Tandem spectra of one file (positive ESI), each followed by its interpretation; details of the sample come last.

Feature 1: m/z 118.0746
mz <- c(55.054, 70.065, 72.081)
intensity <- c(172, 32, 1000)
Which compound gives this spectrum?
By mass alone: 72.081 C4H10N+, 55.054 C4H7+. The spectrum may be mixed. It comes off at 405 s. Collision energy 50.

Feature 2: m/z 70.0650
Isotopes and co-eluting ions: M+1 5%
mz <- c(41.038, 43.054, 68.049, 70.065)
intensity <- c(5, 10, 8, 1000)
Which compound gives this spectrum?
The ion is C4H8N+. It comes off at 405 s. Collision energy 50.
Annotated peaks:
70.065 C4H8N+ (precursor)
43.054 C3H7+ (loss of HCN)
41.038 C3H5+ (loss of CH3N)

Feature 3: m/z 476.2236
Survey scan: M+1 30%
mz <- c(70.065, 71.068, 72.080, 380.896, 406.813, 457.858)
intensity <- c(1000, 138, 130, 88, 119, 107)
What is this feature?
Ion formula probably C20H35N4O7S+. What was isolated is the M+1 isotope of that ion. It comes off at 401 s. Collision energy 50.

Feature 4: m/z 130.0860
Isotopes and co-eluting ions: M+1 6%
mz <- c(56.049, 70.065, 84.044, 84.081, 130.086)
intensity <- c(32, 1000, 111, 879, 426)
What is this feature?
Ion C6H12NO2+, likely [M+H]+ of C6H11NO2; structure open. It comes off at 403 s. Collision energy 50.
Annotated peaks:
130.086 C6H12NO2+ (precursor)
84.081 C5H10N+ (loss of CH2O2)
84.044 C4H6NO+ (loss of C2H6O)
70.065 C4H8N+ (loss of C2H4O2)

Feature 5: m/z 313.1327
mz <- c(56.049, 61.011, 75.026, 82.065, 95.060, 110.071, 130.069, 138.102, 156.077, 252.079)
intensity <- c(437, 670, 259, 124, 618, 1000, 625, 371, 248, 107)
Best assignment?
Ion formula probably C13H21N4O3S+. It comes off at 401 s. Collision energy 50.
Annotated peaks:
252.079 C11H14N3O2S+ (loss of C2H7NO)
156.077 C6H10N3O2+
138.102 C7H12N3+
130.069 C6H12NS+
110.071 C5H8N3+
95.060 C5H7N2+
82.065 C5H8N+
75.026 C3H7S+
61.011 C2H5S+
56.049 C3H6N+

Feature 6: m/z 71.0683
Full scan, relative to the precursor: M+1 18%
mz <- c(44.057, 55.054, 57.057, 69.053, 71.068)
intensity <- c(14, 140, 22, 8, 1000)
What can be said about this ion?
The ion is C4H8N+. What was isolated is the M+1 isotope of that ion. It comes off at 404 s. Collision energy 50.

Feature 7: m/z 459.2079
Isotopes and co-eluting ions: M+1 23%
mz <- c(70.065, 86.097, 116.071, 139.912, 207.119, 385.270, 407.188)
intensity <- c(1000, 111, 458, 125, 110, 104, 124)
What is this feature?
Ion formula probably C19H31N4O9+. It comes off at 405 s. Collision energy 50.
Annotated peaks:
116.071 C5H10NO2+
86.097 C5H12N+
70.065 C4H8N+

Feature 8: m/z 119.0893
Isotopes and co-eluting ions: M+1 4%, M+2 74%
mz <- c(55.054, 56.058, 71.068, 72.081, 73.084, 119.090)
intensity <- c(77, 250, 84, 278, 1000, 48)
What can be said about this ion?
Ion formula probably C5H12NO2+. What was isolated is the M+1 isotope of that ion. It comes off at 406 s. Collision energy 50.

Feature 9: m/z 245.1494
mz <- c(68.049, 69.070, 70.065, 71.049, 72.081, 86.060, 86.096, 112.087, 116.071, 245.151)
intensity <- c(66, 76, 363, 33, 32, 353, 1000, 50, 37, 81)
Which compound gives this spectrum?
Ion C11H21N2O4+, likely [M+H]+ of C11H20N2O4; structure open. Likely class: Carboxylic acids and derivatives. The spectrum may be mixed. It comes off at 401 s. Collision energy 50.
Annotated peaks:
245.151 C11H21N2O4+ (precursor)
86.096 C5H12N+
86.060 C4H8NO+
70.065 C4H8N+
69.070 C5H9+
68.049 C4H6N+

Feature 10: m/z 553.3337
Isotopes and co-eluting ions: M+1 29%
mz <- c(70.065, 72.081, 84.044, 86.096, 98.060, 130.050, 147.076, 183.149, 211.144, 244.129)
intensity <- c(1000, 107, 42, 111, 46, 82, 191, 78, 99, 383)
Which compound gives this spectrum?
[M+H]+ of C26H44N6O7; a weak lead is CC(C)CC(N)C(=O)N1CCCC1C(=O)NC(C(=O)N1CCCC1C(=O)NC(CCC(N)=O)C(=O)O)C(C)C or something close to it. It comes off at 402 s. Collision energy 50.
Ranked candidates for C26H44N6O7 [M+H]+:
CC(C)CC(N)C(=O)N1CCCC1C(=O)NC(C(=O)N1CCCC1C(=O)NC(CCC(N)=O)C(=O)O)C(C)C (53%)
something else (47%)
Annotated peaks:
244.129 C10H18N3O4+
211.144 C11H19N2O2+
183.149 C10H19N2O+
147.076 C5H11N2O3+
130.050 C5H8NO3+
98.060 C5H8NO+
86.096 C5H12N+
84.044 C4H6NO+
72.081 C4H10N+
70.065 C4H8N+

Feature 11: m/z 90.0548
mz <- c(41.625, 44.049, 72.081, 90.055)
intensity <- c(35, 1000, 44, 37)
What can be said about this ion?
[M+H]+ of C3H7NO2; best candidate, uncertain: Alanine, CC(N)C(=O)O. Likely class: Carboxylic acids and derivatives. It comes off at 405 s. Collision energy 50.
Ranked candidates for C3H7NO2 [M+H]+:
Alanine, CC(N)C(=O)O (51%)
Sarcosine, CNCC(=O)O (13%)
something else (36%)
Annotated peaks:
90.055 C3H8NO2+ (precursor)
44.049 C2H6N+ (loss of CH2O2)

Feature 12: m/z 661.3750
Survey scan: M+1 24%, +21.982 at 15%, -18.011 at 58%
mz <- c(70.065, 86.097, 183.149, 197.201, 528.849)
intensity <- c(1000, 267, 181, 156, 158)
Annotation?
By mass alone: 86.097 C5H12N+, 70.065 C4H8N+. Ranked ion formulas (unconfirmed): C28H57N2O15+ (score 0.13, explains 85%). It comes off at 401 s. Collision energy 50.

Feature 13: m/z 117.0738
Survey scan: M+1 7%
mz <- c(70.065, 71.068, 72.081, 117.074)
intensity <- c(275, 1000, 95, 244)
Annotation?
The ion is C5H10NO2+. What was isolated is the M+1 isotope of that ion. It comes off at 402 s. Collision energy 50.

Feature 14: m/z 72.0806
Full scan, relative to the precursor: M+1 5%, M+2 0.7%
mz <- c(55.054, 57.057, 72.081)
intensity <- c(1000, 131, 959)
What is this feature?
The ion is C4H10N+. It comes off at 406 s. Collision energy 50.
Annotated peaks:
72.081 C4H10N+ (precursor)
55.054 C4H7+ (loss of NH3)

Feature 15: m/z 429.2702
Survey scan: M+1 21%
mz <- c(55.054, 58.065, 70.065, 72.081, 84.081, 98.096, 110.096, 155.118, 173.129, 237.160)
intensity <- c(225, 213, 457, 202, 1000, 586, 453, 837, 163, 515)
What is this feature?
[2M+H]+ of C10H18N2O3; a weak lead is H-Pro-Val-OH, CC(C)C(NC(=O)C1CCCN1)C(=O)O or something close to it. Likely class: Carboxylic acids and derivatives. Another ion of the same compound would help confirm this. It comes off at 402 s. Collision energy 50.
Annotated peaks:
237.160 C13H21N2O2+
173.129 C8H17N2O2+
155.118 C8H15N2O+
110.096 C7H12N+
98.096 C6H12N+
84.081 C5H10N+
72.081 C4H10N+
70.065 C4H8N+
58.065 C3H8N+
55.054 C4H7+

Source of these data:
Organism or sample type: Escherichia coli
Mass spectrometer: Thermo Orbitrap Exploris 240
Strain: clinical isolate
Dose: 4x MIC
Material: culture supernatant
Time: 2 h
Project: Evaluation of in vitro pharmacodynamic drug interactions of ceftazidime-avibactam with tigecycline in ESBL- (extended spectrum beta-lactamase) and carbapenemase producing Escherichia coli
